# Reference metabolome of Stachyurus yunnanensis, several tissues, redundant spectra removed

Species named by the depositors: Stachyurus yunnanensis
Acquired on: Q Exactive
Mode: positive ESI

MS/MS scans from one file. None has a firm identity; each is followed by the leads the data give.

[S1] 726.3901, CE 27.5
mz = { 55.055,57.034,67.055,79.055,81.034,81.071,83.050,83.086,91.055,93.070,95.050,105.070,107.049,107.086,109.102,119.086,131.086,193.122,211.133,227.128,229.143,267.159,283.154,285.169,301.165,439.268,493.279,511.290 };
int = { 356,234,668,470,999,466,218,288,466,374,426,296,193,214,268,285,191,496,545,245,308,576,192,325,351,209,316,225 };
annotation = ["C4H7+","C3H5O+","C5H7+","C6H7+","C5H5O+","C6H9+","C5H7O+","C6H11+","C7H7+","C7H9+","C6H7O+","C8H9+","C7H7O+","C8H11+","C8H13+","C9H11+","C10H11+","C12H17O2+","C12H19O3+","C12H19O4+","C12H21O4+","C15H23O4+","C15H23O5+","C15H25O5+","C15H25O6+","C24H39O7+","",""]
Which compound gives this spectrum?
Best ion formula, uncertain: C33H60NO16+. (p = 0.51)

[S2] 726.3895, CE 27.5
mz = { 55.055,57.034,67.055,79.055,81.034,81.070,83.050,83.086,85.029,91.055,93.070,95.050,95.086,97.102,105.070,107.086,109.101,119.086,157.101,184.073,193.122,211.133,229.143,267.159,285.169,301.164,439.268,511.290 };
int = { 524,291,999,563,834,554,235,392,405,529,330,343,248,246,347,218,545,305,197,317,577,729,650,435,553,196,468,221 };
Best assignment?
Tentative formulas, best first: C33H60NO16+, score 0.68. Under C33H60NO16+: peaks explained: 439.268 C24H39O7+, 301.164 C15H25O6+, 285.169 C15H25O5+, 267.159 C15H23O4+, 229.143 C12H21O4+, 211.133 C12H19O3+, 193.122 C12H17O2+, 157.101 C12H13+, 119.086 C9H11+, 109.101 C8H13+, 107.086 C8H11+, 105.070 C8H9+, 97.102 C7H13+, 95.086 C7H11+, 95.050 C6H7O+, 93.070 C7H9+, 91.055 C7H7+, 85.029 C4H5O2+, 83.086 C6H11+, 83.050 C5H7O+, 81.070 C6H9+, 81.034 C5H5O+, 79.055 C6H7+, 67.055 C5H7+, 57.034 C3H5O+, 55.055 C4H7+. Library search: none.

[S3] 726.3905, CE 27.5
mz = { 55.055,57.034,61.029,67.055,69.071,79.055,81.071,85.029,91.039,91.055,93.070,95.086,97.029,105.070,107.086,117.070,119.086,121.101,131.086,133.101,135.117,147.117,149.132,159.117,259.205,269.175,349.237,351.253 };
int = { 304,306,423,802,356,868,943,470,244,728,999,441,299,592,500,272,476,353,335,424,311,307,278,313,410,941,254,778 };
annotation = ["C4H7+","C3H5O+","C2H5O2+","C5H7+","C5H9+","C6H7+","C6H9+","C4H5O2+","C3H7O3+","C7H7+","C7H9+","C7H11+","C5H5O2+","C8H9+","C8H11+","C9H9+","C9H11+","C9H13+","C10H11+","C10H13+","C10H15+","C11H15+","C11H17+","C12H15+","C18H27O+","C15H25O4+","C21H33O4+","C21H35O4+"]
Identity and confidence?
Best ion formula, uncertain: C33H60NO16+. (p = 0.56)

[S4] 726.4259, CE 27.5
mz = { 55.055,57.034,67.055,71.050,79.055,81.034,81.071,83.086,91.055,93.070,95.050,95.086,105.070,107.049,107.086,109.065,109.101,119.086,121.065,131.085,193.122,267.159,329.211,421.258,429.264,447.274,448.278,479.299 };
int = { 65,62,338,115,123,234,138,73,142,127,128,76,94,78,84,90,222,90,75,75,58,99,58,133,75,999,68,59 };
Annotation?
Small ions: 131.085 C10H11+, 121.065 C8H9O+, 119.086 C9H11+, 109.101 C8H13+, 109.065 C7H9O+, 107.086 C8H11+, 107.049 C7H7O+, 105.070 C8H9+, 95.086 C7H11+, 95.050 C6H7O+, 93.070 C7H9+, 91.055 C7H7+, 83.086 C6H11+, 81.071 C6H9+, 81.034 C5H5O+, 79.055 C6H7+, 71.050 C4H7O+, 67.055 C5H7+. No confident formula. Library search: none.

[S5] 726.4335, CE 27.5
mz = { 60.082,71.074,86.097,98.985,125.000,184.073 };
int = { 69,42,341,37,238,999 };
annotation = ["C3H10N+","","C5H12N+","","",""]
What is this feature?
Best ion formula, uncertain: C36H66NNaO10P+. Likely class: Glycerophospholipids. (p = 0.79)

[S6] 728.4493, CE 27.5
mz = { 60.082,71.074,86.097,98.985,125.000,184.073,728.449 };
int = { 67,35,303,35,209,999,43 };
annotation = ["C3H10N+","","C5H12N+","","C2H6O4P+","C5H15NO4P+","C38H67NO10P+ (precursor)"]
What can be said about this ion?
A weak lead: PS 32:4, C38H66NO10P, [M+H]+. (p = 0.67)

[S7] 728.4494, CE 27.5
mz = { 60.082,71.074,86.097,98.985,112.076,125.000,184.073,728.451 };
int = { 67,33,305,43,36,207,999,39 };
annotation = ["C3H10N+","","C5H12N+","H4O4P+","","C2H6O4P+","C5H15NO4P+","C38H67NO10P+ (precursor)"]
Identity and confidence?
A weak lead: PS 32:4, C38H66NO10P, [M+H]+. (p = 0.67)

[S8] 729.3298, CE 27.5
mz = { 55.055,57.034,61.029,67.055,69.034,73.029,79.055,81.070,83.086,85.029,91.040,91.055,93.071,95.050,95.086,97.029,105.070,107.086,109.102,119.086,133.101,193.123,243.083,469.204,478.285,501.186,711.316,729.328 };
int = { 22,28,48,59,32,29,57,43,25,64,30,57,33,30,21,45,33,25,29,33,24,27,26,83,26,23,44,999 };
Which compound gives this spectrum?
Tentative formulas, best first: C33H54NaO16+, score 0.54. The first would be C33H54O16 as [M+Na]+. Under C33H54NaO16+: peaks explained: 469.204 C21H34NaO10+, 243.083 C9H16NaO6+, 193.123 C12H17O2+, 133.101 C10H13+, 119.086 C9H11+, 109.102 C8H13+, 107.086 C8H11+, 105.070 C8H9+, 97.029 C5H5O2+, 95.086 C7H11+, 95.050 C6H7O+, 93.071 C7H9+, 91.055 C7H7+, 91.040 C3H7O3+, 85.029 C4H5O2+, 83.086 C6H11+, 81.070 C6H9+, 79.055 C6H7+, 73.029 C3H5O2+, 69.034 C4H5O+, 67.055 C5H7+, 61.029 C2H5O2+, 57.034 C3H5O+, 55.055 C4H7+. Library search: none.
